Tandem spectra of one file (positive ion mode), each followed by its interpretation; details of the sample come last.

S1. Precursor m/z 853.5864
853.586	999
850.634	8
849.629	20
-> Best ion formula, uncertain: C42H86NaO15+. Another ion of the same compound would help confirm this. Retention 416 s.

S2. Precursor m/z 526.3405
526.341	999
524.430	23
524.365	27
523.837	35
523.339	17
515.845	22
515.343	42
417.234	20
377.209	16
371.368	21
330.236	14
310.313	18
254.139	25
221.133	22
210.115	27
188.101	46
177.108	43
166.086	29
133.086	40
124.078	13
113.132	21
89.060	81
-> Small ions: 133.086 C6H13O3+, 113.132 C8H17+, 89.060 C4H9O2+. Possible markers: 133.086 (polyethylene glycol unit), 89.060 (polyethylene glycol unit). Retention 414 s.

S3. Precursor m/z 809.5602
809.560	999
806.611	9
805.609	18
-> Best ion formula, uncertain: C40H82NaO14+. Another ion of the same compound would help confirm this. Retention 419 s.

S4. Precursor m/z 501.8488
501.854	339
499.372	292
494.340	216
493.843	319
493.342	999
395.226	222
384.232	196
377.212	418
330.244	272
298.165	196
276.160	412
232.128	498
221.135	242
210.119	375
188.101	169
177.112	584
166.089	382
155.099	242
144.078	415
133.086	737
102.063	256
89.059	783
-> Small ions: 133.086 C6H13O3+, 89.059 C4H9O2+. Possible markers: 133.086 (polyethylene glycol unit), 89.059 (polyethylene glycol unit). Retention 414 s.

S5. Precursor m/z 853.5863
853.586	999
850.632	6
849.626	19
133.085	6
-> Best ion formula, uncertain: C42H86NaO15+. Another ion of the same compound would help confirm this. Retention 419 s.

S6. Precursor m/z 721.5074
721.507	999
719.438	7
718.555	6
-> Ion formula C36H74NaO12+; adduct and structure open. Another ion of the same compound would help confirm this. Retention 419 s.

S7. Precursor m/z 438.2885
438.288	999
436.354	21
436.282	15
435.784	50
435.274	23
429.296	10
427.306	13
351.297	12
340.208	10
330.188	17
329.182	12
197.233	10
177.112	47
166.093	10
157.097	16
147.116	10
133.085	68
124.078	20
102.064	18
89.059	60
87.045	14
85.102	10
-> Small ions: 157.097 C7H13N2O2+, 147.116 C11H15+, 89.059 C4H9O2+. Possible markers: 89.059 (polyethylene glycol unit). Retention 417 s.

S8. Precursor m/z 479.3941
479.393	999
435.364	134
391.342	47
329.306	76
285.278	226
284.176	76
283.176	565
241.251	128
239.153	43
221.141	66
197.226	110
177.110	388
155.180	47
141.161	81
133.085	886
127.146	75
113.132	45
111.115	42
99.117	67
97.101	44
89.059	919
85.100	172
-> Best ion formula, uncertain: C26H55O7+. A better scan would help confirm this. Retention 428 s.

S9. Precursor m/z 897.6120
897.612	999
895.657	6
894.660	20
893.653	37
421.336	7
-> Best ion formula, uncertain: C44H90NaO16+. Another ion of the same compound would help confirm this. Retention 416 s.

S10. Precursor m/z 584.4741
584.473	999	precursor
569.457	30
568.449	173
567.448	561	C30H63O9+
523.422	53	C28H59O8+
371.230	49
329.306	44
309.192	20
286.281	19
285.278	65	C18H37O2+
265.165	24	C12H25O6+
241.247	15
221.138	33	C10H21O5+
178.116	16
177.113	84
141.166	14
134.090	21
133.085	212	C6H13O3+
117.090	19
113.133	35
89.060	346	C4H9O2+
85.100	43	C6H13+
-> Tentatively CCCCCCCCCCCCCCOCCOCCOCCOCCOCCOCCOCCOCCO or a related isomer (C30H62O9, [M+NH4]+). A better scan would help confirm this. (p = 0.62). Retention 424 s.
Candidates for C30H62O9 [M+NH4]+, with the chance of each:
  CCCCCCCCCCCCCCOCCOCCOCCOCCOCCOCCOCCOCCO (0.62)
  something else (0.38)

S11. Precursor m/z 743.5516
743.553	999	precursor
548.341	45
547.329	107	C24H51O13+
484.375	46
483.365	75
353.215	80
330.310	50
329.304	150	C20H41O3+
309.189	52
285.279	199	C18H37O2+
265.164	193	C12H25O6+
221.137	167	C10H21O5+
177.111	366
141.162	57
133.085	498	C6H13O3+
131.067	51
117.089	90
113.131	53	C8H17+
97.101	52	C7H13+
89.059	515	C4H9O2+
87.043	42
85.100	68	C6H13+
-> C38H79O13+; most likely C38H78O13 as [M+H]+. No structure assigned. (p = 0.80). Retention 419 s.
Candidates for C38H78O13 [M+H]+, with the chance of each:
  CCCCCCCCCCCCCCOCCOCCOCCOCCOCCOCCOCCOCCOCCOCCOCCOCCO (0.46)
  something else (0.54)

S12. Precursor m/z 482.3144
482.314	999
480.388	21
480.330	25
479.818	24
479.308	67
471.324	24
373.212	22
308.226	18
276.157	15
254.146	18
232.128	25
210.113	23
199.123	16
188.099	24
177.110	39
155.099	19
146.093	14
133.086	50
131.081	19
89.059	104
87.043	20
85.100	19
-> Small ions: 133.086 C6H13O3+, 131.081 C5H11N2O2+, 89.059 C4H9O2+, 87.043 C4H7O2+. Possible markers: 133.086 (polyethylene glycol unit), 89.059 (polyethylene glycol unit). Retention 416 s.

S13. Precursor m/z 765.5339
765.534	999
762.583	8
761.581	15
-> Best ion formula, uncertain: C38H78NaO13+. Another ion of the same compound would help confirm this. Retention 419 s.

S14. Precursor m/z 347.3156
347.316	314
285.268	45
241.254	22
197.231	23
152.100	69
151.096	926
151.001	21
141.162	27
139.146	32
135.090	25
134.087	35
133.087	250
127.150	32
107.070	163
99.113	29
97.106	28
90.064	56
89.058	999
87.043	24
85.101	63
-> Ion formula C20H43O4+; adduct and structure open. A better scan would help confirm this. Retention 430 s.

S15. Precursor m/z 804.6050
804.606	999	precursor
802.557	37
801.548	15
789.589	15
788.583	52
787.580	86
744.550	21
743.549	55	C38H79O13+
435.360	19	C31H47O+
421.340	23
353.216	16	C16H33O8+
307.268	15
285.279	26	C18H37O2+
241.252	17	C16H33O+
221.140	25	C13H19NO2+•
197.227	33
177.113	78
133.086	142	C6H13O3+
117.091	26	C6H13O2+
111.117	17	C8H15+
89.059	133	C4H9O2+
87.043	15
-> C40H86NO14+; most likely C40H82O14 as [M+NH4]+. No structure assigned. (p = 0.75). Retention 418 s.
Candidates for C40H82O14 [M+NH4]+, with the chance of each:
  CCCCCCCCCCCCCCOCCOCCOCCOCCOCCOCCOCCOCCOCCOCCOCCOCCOCCO (0.40)
  something else (0.60)

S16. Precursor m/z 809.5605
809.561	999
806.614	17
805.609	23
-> Best ion formula, uncertain: C40H82NaO14+. Another ion of the same compound would help confirm this. Retention 418 s.

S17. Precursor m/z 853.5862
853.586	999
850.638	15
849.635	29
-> Best ion formula, uncertain: C42H86NaO15+. Another ion of the same compound would help confirm this. Retention 417 s.

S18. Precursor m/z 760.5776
760.580	999	precursor
757.462	30
744.560	35
743.551	104	C38H79O13+
700.528	32
699.531	82
329.310	30
285.280	53
265.163	23	C12H25O6+
221.137	53
197.226	29	C14H29+
177.111	113	C8H17O4+
161.119	27	C11H15N+•
135.118	34
134.091	22
133.085	219	C6H13O3+
117.090	33	C6H13O2+
99.116	30	C7H15+
90.062	22
89.058	185
87.045	30	C4H7O2+
85.101	85	C6H13+
-> Best ion formula, uncertain: C38H82NO13+. A better scan would help confirm this. (p = 0.77). Retention 420 s.
Candidates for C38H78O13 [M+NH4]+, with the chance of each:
  CCCCCCCCCCCCCCOCCOCCOCCOCCOCCOCCOCCOCCOCCOCCOCCOCCO (0.14)
  something else (0.86)

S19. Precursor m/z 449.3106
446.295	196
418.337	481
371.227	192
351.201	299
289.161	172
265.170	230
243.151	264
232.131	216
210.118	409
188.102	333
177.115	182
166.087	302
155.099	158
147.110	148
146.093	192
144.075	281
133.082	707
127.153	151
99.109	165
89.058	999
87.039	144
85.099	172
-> Small ions: 166.087 C9H12NO2+. Retention 416 s.

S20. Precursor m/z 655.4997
655.500	999	precursor
653.417	54
652.425	72
459.281	219	C20H43O11+
415.255	50	C18H39O10+
373.329	51	C22H45O4+
330.306	50
329.302	176
309.191	79	C14H29O7+
286.277	56
285.277	269
265.165	82	C12H25O6+
241.252	105	C16H33O+
221.135	168
197.223	79
184.073	77	C9H12O4+•
177.111	519	C8H17O4+
134.089	49
133.085	596
117.090	84	C6H13O2+
89.059	388	C4H9O2+
85.100	74
-> C34H71O11+; most likely C34H70O11 as [M+H]+. No structure assigned. Likely class: Organooxygen compounds. (p = 0.97). Retention 422 s.
Candidates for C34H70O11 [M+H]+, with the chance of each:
  CCCCCCCCCCCCCCOCCOCCOCCOCCOCCOCCOCCOCCOCCOCCO (0.47)
  something else (0.53)

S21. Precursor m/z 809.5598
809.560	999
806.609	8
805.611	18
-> Best ion formula, uncertain: C40H82NaO14+. Another ion of the same compound would help confirm this. Retention 417 s.

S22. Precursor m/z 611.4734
611.472	999	precursor
567.447	56	C30H63O9+
416.257	66
415.253	274	C18H39O10+
353.216	44	C16H33O8+
329.304	165	C20H41O3+
327.198	70
309.189	55
285.279	319	C18H37O2+
265.167	83
241.251	127	C16H33O+
221.136	166
197.226	111	C14H29+
177.112	355	C8H17O4+
133.085	702	C6H13O3+
127.146	43
117.091	60	C6H13O2+
97.101	59	C7H13+
90.063	43
89.059	492	C4H9O2+
85.101	132	C6H13+
83.086	43	C6H11+
-> [M+H]+ of C32H66O10; probably CCCCCCCCCCCCCCOCCOCCOCCOCCOCCOCCOCCOCCOCCO or a near isomer. Likely class: Organooxygen compounds. (p = 0.72). Retention 422 s.
Candidates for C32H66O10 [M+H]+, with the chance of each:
  CCCCCCCCCCCCCCOCCOCCOCCOCCOCCOCCOCCOCCOCCO (0.72)
  something else (0.28)
